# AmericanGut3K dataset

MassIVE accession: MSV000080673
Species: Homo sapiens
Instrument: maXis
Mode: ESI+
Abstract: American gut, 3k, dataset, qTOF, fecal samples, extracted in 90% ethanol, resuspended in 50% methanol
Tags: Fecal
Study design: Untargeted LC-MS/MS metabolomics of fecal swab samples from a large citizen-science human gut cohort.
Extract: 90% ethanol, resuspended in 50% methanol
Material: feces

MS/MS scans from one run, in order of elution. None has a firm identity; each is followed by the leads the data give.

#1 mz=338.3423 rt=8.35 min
81.0698(20) C6H9+
83.0848(32) C6H11+
85.1029(18)
95.0799(12)
97.1014(52) C7H13+
111.1143(27)
114.0923(25)
121.1003(15) C9H13+
123.1149(15)
125.0949(14) C8H13O+
125.1297(16)
128.1061(17) C7H14NO+
135.1185(17)
149.1298(12)
156.1377(14) C9H18NO+
163.1498(35)
167.1419(18) C11H19O+
198.1863(20)
205.1941(14)
212.2001(21) C13H26NO+
226.2149(16) C14H28NO+
240.2340(28)
268.2594(16)
303.3038(31) C22H39+ (H2O + NH3 lost)
304.3099(30)
321.3142(114) C22H41O+ (NH3 lost)
322.3167(48)
338.3420(999) C22H44NO+ (precursor)
Likely the lipid FA 22:1 amide (C22H43NO, [M+H]+). This scan alone may not settle the call. Confidence 0.83.

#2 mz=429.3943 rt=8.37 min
109.1016(999) C8H13+
110.1039(107)
127.1107(180) C8H15O+
267.2691(41) C18H35O+
393.3690(172)
411.3831(40) C26H51O3+ (H2O lost)
427.3111(87)
The ion is C26H53O4+. This scan alone may not settle the call. Confidence 0.91.

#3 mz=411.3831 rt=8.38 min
81.0711(53)
98.1047(50)
109.1009(999) C8H13+
110.1034(83)
127.1098(193)
219.1367(43)
267.2657(68)
327.3046(49) C24H39+ (C2H12O3 lost)
393.3904(99)
409.3182(43)
The ion is C26H51O3+. This scan alone may not settle the call. Confidence 0.96.
Possible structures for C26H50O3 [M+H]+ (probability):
  4-(oxolan-2-yl)butan-2-yl octadecanoate, CCCCCCCCCCCCCCCCCC(=O)OC(C)CCC1CCCO1, p=0.13
  6-(oxiran-2-yl)hexyl octadecanoate, CCCCCCCCCCCCCCCCCC(=O)OCCCCCCC1CO1, p=0.04
  something else, p=0.83

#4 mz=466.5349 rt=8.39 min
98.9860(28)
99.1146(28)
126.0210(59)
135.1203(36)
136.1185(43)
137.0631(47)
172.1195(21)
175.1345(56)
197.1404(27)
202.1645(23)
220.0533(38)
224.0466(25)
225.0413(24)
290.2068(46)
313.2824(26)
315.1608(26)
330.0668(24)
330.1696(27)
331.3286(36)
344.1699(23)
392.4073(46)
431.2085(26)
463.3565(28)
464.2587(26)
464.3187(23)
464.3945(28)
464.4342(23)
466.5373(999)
Ion formula probably C32H68N+.

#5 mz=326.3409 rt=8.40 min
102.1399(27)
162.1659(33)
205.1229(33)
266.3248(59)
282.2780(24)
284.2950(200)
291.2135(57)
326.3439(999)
Ranked ion formulas (unconfirmed): C21H44NO+ (score 0.34, explains 37%). Losses from the precursor: C3H6 to 284.2950.

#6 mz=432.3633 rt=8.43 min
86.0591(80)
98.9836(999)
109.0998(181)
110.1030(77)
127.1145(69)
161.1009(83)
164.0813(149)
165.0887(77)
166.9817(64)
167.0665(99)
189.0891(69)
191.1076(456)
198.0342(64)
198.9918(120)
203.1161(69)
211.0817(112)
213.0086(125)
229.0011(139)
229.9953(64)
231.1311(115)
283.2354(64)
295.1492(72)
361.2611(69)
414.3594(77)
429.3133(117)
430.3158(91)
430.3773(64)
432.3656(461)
Fragments with one fitting formula: 86.0591 C4H8NO+.

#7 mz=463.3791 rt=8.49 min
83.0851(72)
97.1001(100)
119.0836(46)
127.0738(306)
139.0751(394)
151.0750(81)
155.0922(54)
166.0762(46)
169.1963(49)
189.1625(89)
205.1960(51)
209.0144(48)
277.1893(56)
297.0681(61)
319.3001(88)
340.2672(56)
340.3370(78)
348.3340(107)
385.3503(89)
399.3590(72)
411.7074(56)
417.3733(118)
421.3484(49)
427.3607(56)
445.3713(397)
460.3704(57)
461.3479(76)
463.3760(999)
Ion formula probably C29H51O4+.

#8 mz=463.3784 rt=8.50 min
81.0719(36)
98.9820(60)
119.0844(50) C9H11+
121.1002(37) C9H13+
123.0814(61)
124.0779(39)
125.0587(52) C7H9O2+
126.0244(38)
127.0732(121)
139.0748(439) C8H11O2+
152.0806(38)
161.0906(57)
163.1525(50)
175.1045(36)
193.1085(36)
213.1281(40) C15H17O+
243.2139(43)
299.0624(38)
301.2927(59)
319.3003(51) C22H39O+
373.2683(39)
417.3846(39)
421.3573(53)
427.3544(45) C29H47O2+ (2 H2O lost)
445.3695(243) C29H49O3+ (H2O lost)
446.3684(87)
447.4066(160)
463.3801(999) C29H51O4+ (precursor)
Ion formula probably C29H51O4+. Confidence 0.62.

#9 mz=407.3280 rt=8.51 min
98.9846(999) H4O4P+
116.9864(70)
151.0750(57)
177.0911(63)
183.0745(70)
220.1373(68)
221.1493(65)
223.1506(52)
240.1520(57)
257.1974(63)
275.1635(68)
301.1504(78)
405.3212(162)
407.3282(206)
Ion formula probably C22H48O4P+. Confidence 0.81.
Possible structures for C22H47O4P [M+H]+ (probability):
  hexyl bis(6-methylheptyl) phosphate, CCCCCCOP(=O)(OCCCCCC(C)C)OCCCCCC(C)C, p=0.17
  bis(2-ethylhexyl) hexyl phosphate, CCCCCCOP(=O)(OCC(CC)CCCC)OCC(CC)CCCC, p=0.07
  decyl dihexan-2-yl phosphate, CCCCCCCCCCOP(=O)(OC(C)CCCC)OC(C)CCCC, p=0.06
  decan-2-yl dihexyl phosphate, CCCCCCCCC(C)OP(=O)(OCCCCCC)OCCCCCC, p=0.06
  docosyl dihydrogen phosphate, CCCCCCCCCCCCCCCCCCCCCCOP(=O)(O)O, p=0.06
  something else, p=0.58

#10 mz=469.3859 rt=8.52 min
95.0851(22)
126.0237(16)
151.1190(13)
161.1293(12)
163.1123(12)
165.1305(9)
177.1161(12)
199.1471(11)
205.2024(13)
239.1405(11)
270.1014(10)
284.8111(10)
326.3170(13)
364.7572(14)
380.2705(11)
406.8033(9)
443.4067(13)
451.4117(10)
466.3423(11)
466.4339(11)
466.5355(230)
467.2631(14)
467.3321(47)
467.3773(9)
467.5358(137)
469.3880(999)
Fragments with one fitting formula: 163.1123 C11H15O+, 95.0851 C7H11+.

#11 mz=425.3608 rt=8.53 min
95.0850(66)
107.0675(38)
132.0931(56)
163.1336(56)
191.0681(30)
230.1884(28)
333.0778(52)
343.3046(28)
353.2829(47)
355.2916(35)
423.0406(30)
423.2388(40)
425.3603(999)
Ion formula probably C26H49O4+. This scan alone may not settle the call.

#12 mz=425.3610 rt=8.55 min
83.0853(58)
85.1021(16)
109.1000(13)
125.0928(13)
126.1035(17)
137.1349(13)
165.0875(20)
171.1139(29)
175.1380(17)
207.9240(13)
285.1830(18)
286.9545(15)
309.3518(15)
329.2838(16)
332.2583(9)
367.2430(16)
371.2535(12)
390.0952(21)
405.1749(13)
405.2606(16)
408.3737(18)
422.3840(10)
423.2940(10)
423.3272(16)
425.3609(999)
Ion formula probably C26H49O4+. This scan alone may not settle the call.

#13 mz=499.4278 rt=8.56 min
160.0756(999) C10H10NO+
161.0844(59)
177.1015(137)
496.5714(169)
499.4287(248) C32H55N2O2+ (precursor)
[M+H]+ of C32H54N2O2; a weak lead is N-behenoyl-5-hydroxytryptamide, CCCCCCCCCCCCCCCCCCCCCC(=O)NCCc1c[nH]c2ccc(O)cc12 or something close to it. This scan alone may not settle the call. Confidence 0.68.
Possible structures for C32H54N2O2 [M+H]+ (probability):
  N-behenoyl-5-hydroxytryptamide, CCCCCCCCCCCCCCCCCCCCCC(=O)NCCc1c[nH]c2ccc(O)cc12, p=0.49
  something else, p=0.51

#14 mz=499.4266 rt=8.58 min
160.0752(999) C10H10NO+
161.0790(129)
177.1062(63)
482.3969(72) C32H52NO2+ (NH3 lost)
496.5724(105)
499.4251(363) C32H55N2O2+ (precursor)
[M+H]+ of C32H54N2O2; a weak lead is N-behenoyl-5-hydroxytryptamide, CCCCCCCCCCCCCCCCCCCCCC(=O)NCCc1c[nH]c2ccc(O)cc12 or something close to it. Class: Indoles and derivatives. This scan alone may not settle the call. Confidence 0.69.
Possible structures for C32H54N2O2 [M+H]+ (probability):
  N-behenoyl-5-hydroxytryptamide, CCCCCCCCCCCCCCCCCCCCCC(=O)NCCc1c[nH]c2ccc(O)cc12, p=0.46
  something else, p=0.54

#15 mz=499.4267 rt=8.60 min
159.0643(42)
160.0757(999) C10H10NO+
161.0787(76)
177.1000(70)
482.3967(95) C32H52NO2+ (NH3 lost)
496.5772(85)
499.4235(584) C32H55N2O2+ (precursor)
[M+H]+ of C32H54N2O2; a weak lead is N-behenoyl-5-hydroxytryptamide, CCCCCCCCCCCCCCCCCCCCCC(=O)NCCc1c[nH]c2ccc(O)cc12 or something close to it. This scan alone may not settle the call. Confidence 0.69.
Possible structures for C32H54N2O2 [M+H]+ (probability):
  N-behenoyl-5-hydroxytryptamide, CCCCCCCCCCCCCCCCCCCCCC(=O)NCCc1c[nH]c2ccc(O)cc12, p=0.46
  CCCCCCCCCCCCCCCCCCCCCC(=O)NCCc1c[nH]c2cc(O)ccc12 (in silico), p=0.03
  something else, p=0.51
